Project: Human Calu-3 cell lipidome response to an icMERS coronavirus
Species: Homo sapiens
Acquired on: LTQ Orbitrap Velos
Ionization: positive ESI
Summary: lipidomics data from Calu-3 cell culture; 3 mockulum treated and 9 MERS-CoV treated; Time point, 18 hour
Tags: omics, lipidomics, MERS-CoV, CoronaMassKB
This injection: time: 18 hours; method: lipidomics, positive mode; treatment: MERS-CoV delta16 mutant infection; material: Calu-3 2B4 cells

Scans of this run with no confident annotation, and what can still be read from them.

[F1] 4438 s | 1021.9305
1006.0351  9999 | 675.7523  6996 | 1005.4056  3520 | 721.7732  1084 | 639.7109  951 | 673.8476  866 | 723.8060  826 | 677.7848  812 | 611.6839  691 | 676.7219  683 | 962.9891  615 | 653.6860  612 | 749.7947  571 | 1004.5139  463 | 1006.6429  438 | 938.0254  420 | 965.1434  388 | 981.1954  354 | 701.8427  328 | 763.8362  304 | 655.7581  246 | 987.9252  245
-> Tentative composition C67H122NO5+. What was isolated is the M+1 isotope of that ion.

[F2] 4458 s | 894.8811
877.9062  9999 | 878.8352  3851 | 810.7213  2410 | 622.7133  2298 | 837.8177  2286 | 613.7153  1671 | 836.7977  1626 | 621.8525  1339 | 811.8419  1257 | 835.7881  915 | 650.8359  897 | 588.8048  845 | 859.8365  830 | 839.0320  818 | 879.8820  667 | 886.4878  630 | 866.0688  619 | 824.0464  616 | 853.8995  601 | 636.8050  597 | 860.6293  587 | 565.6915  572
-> Tentative composition C57H116NO5+. A better scan would help confirm this.

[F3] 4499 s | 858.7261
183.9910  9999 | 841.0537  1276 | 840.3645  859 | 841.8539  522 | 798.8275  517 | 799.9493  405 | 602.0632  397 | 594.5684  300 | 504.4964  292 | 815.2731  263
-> Tentative composition C50H101NO7P+. A better scan would help confirm this.
Peak assignments: 183.9910 C7H5O4P+•
